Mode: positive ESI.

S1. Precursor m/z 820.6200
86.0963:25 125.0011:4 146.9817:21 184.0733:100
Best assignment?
Probably PC O-40:6, C48H86NO7P, as [M+H]+. Retention time: 360 s.
Annotated peaks: 86.0963 C5H12N+ | 184.0733 C5H15NO4P+

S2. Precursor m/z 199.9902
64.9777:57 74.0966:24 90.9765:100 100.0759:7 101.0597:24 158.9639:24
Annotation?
Reads as inorganic or metal-containing ion. Retention time: 410 s.

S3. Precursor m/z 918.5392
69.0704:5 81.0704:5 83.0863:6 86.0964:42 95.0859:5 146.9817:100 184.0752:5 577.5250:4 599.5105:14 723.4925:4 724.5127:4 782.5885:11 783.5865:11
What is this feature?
Fragments with one fitting formula: 86.0964 C5H12N+, 83.0863 C6H11+, 81.0704 C6H9+, 69.0704 C5H9+. Retention time: 369 s.

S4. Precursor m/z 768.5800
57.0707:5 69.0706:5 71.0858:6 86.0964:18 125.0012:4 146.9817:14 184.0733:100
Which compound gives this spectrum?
Fragments with one fitting formula: 86.0964 C5H12N+, 71.0858 C5H11+, 57.0707 C4H9+. Retention time: 367 s.

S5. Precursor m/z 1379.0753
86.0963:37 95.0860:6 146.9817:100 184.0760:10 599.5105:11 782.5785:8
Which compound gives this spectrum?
Fragments with one fitting formula: 95.0860 C7H11+, 86.0963 C5H12N+. Retention time: 365 s.

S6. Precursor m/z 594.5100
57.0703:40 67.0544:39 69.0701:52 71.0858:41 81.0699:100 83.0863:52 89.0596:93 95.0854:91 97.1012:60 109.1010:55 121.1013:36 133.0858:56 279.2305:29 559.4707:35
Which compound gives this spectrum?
Ion C36H68NO5+, likely [M+NH4]+ of C36H64O5; structure open. Retention time: 361 s.
Annotated peaks: 57.0703 C4H9+ | 67.0544 C5H7+ | 69.0701 C5H9+ | 71.0858 C5H11+ | 81.0699 C6H9+ | 83.0863 C6H11+ | 95.0854 C7H11+ | 97.1012 C7H13+ | 109.1010 C8H13+ | 121.1013 C9H13+ | 279.2305 C18H31O2+ | 559.4707 C36H63O4+ (H2O + NH3 lost)

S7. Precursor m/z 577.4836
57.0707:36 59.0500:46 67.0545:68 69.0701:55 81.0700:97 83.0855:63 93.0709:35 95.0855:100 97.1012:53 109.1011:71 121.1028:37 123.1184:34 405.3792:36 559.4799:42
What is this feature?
Best ion formula, uncertain: C36H65O5+. Retention time: 365 s.
Annotated peaks: 57.0707 C4H9+ | 59.0500 C3H7O+ | 67.0545 C5H7+ | 69.0701 C5H9+ | 81.0700 C6H9+ | 83.0855 C6H11+ | 93.0709 C7H9+ | 95.0855 C7H11+ | 97.1012 C7H13+ | 109.1011 C8H13+

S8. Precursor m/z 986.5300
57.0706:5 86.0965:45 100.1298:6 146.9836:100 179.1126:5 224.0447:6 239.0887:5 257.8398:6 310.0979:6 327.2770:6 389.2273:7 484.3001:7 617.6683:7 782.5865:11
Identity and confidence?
Fragments with one fitting formula: 86.0965 C5H12N+, 57.0706 C4H9+. Commonly read as 86.0965 (leucine or isoleucine immonium), though other structures fit. Retention time: 411 s.

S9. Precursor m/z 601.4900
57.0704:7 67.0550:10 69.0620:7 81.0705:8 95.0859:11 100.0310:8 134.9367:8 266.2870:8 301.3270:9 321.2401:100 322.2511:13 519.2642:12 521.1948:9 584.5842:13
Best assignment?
Fragments with one fitting formula: 95.0859 C7H11+, 81.0705 C6H9+, 67.0550 C5H7+, 57.0704 C4H9+. Retention time: 377 s.

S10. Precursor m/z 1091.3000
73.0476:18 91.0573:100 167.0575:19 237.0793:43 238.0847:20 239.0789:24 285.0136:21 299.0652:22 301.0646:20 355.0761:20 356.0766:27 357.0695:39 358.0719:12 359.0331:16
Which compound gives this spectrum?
Unknown. Retention time: 400 s.

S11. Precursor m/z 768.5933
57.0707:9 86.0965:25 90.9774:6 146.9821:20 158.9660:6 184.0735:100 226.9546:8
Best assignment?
Probably PC O-36:4, C44H82NO7P, as [M+H]+. Retention time: 418 s.
Annotated peaks: 57.0707 C4H9+ | 86.0965 C5H12N+ | 184.0735 C5H15NO4P+

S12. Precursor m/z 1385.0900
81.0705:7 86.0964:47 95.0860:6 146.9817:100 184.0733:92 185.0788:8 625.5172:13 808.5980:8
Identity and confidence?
Fragments with one fitting formula: 95.0860 C7H11+, 86.0964 C5H12N+, 81.0705 C6H9+. Retention time: 362 s.

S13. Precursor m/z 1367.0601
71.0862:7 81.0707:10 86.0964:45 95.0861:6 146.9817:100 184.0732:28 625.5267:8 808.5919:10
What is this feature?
Fragments with one fitting formula: 95.0861 C7H11+, 86.0964 C5H12N+, 81.0707 C6H9+, 71.0862 C5H11+. Retention time: 365 s.

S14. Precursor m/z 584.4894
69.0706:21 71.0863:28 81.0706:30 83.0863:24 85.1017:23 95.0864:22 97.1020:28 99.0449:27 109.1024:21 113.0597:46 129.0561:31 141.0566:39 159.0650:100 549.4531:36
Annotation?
Precursor loses H2O + NH3 to 549.4531. Candidate ion formulas, none certain: C34H66NO6+ 0.61. Top candidate: [M+NH4]+ of C34H62O6. Under C34H66NO6+: main product ions: 549.4531 C34H61O5+, 159.0650 C7H11O4+, 113.0597 C6H9O2+, 99.0449 C5H7O2+, 97.1020 C7H13+, 95.0864 C7H11+, 85.1017 C6H13+, 83.0863 C6H11+, 81.0706 C6H9+, 71.0863 C5H11+, 69.0706 C5H9+. Retention time: 360 s.

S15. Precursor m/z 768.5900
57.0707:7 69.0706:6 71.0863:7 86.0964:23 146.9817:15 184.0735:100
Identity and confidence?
Probably PC O-36:4, C44H82NO7P, as [M+H]+. Retention time: 391 s.
Annotated peaks: 57.0707 C4H9+ | 69.0706 C5H9+ | 71.0863 C5H11+ | 86.0964 C5H12N+ | 184.0735 C5H15NO4P+

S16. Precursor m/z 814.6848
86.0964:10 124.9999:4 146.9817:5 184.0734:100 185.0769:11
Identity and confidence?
[M+H]+ of SM 42:2;O2, C47H93N2O6P. The selected precursor is its M+1 isotope peak. Retention time: 388 s.

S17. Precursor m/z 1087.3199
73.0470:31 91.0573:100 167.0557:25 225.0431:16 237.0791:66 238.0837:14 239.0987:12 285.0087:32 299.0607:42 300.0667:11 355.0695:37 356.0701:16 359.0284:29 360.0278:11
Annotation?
Reads as siloxane background ion. Retention time: 405 s.

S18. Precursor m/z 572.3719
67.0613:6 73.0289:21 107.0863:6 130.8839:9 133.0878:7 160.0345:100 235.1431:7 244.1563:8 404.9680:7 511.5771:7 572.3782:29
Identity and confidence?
Fragments with one fitting formula: 107.0863 C8H11+, 73.0289 C3H5O2+. Retention time: 387 s.

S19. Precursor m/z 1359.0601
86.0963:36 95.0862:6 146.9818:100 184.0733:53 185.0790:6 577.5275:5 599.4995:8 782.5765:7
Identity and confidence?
Fragments with one fitting formula: 95.0862 C7H11+, 86.0963 C5H12N+. Retention time: 361 s.

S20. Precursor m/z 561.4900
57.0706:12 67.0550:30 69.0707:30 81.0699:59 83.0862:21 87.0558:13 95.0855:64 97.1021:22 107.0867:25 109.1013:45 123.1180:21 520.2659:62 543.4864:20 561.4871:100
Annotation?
Ion formula C36H65O4+; adduct and structure open. A better scan would help confirm this. Retention time: 378 s.
Annotated peaks: 57.0706 C4H9+ | 67.0550 C5H7+ | 69.0707 C5H9+ | 81.0699 C6H9+ | 83.0862 C6H11+ | 95.0855 C7H11+ | 97.1021 C7H13+ | 109.1013 C8H13+ | 561.4871 precursor

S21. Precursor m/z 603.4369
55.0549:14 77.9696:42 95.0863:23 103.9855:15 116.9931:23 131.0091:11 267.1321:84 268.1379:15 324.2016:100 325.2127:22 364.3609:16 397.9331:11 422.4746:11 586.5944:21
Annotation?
Fragments with one fitting formula: 95.0863 C7H11+, 55.0549 C4H7+. Retention time: 367 s.

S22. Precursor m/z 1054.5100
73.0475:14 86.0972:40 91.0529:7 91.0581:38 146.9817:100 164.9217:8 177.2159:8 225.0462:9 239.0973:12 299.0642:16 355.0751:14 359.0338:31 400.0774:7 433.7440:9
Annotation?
Fragments with one fitting formula: 86.0972 C5H12N+. Commonly read as 86.0972 (leucine or isoleucine immonium), though other structures fit. Retention time: 400 s.

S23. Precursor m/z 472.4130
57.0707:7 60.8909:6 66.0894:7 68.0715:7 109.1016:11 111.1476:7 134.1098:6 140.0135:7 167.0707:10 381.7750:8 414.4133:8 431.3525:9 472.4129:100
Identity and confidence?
Ion formula C29H55NNaO2+; adduct and structure open. Another ion of the same compound would help confirm this. Retention time: 376 s.

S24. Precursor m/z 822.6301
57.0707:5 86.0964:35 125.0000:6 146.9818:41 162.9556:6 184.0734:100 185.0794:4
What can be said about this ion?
Probably PC O-40:5, C48H88NO7P, as [M+H]+. Retention time: 407 s.
Annotated peaks: 57.0707 C4H9+ | 86.0964 C5H12N+ | 125.0000 C2H6O4P+ | 184.0734 C5H15NO4P+

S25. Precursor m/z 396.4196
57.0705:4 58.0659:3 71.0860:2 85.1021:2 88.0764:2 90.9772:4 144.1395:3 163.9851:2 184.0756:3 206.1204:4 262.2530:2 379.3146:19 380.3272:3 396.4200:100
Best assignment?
Fragments with one fitting formula: 88.0764 C4H10NO+, 85.1021 C6H13+, 71.0860 C5H11+, 58.0659 C3H8N+, 57.0705 C4H9+. Retention time: 392 s.

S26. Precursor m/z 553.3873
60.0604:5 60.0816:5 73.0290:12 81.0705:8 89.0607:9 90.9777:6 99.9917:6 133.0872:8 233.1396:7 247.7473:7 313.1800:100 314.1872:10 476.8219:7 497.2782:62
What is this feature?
Best ion formula, uncertain: C30H58NaO5S+. A better scan would help confirm this. Retention time: 379 s.
Annotated peaks: 73.0290 C3H5O2+ | 81.0705 C6H9+ | 233.1396 C11H21O5+ | 313.1800 C15H30NaO3S+
Structure candidates for C30H58O5S [M+Na]+, most likely first: Didodecyl 3,3'-sulphinylbispropionate, CCCCCCCCCCCCOC(=O)CC[S+]([O-])CCC(=O)OCCCCCCCCCCCC (0.24) | not listed (0.76)

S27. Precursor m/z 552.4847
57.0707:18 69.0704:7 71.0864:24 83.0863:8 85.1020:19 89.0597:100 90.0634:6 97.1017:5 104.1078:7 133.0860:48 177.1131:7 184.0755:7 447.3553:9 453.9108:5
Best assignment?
[M+NH4]+ of C30H62O7; a weak lead is CCCCCCCCCCCCCCCCCCOCCOCCOCCOCCOCCOCCO or something close to it. Class: Organooxygen compounds. Retention time: 363 s.
Annotated peaks: 57.0707 C4H9+ | 69.0704 C5H9+ | 71.0864 C5H11+ | 83.0863 C6H11+ | 85.1020 C6H13+ | 97.1017 C7H13+
Structure candidates for C30H62O7 [M+NH4]+, most likely first: CCCCCCCCCCCCCCCCCCOCCOCCOCCOCCOCCOCCO (0.63) | not listed (0.37)

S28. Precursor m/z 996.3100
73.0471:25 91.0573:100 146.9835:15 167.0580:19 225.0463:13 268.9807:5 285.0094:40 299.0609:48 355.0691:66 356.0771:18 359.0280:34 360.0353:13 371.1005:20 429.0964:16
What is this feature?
Reads as siloxane background ion. Retention time: 401 s.

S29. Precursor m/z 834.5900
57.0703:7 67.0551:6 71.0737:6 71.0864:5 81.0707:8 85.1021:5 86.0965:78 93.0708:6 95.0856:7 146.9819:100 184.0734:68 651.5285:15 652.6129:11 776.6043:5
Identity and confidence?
Ion C46H86NNaO8P+, likely [M+Na]+ of C46H86NO8P; structure open. Retention time: 374 s.
Annotated peaks: 57.0703 C4H9+ | 67.0551 C5H7+ | 71.0864 C5H11+ | 81.0707 C6H9+ | 85.1021 C6H13+ | 86.0965 C5H12N+ | 93.0708 C7H9+ | 95.0856 C7H11+ | 146.9819 C2H5NaO4P+

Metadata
Species: Homo sapiens
MS platform: Q Exactive
Preparation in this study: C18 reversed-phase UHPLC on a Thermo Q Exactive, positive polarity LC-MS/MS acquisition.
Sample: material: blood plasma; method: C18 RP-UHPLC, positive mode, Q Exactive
Dataset: ONR HumanStudy
Repository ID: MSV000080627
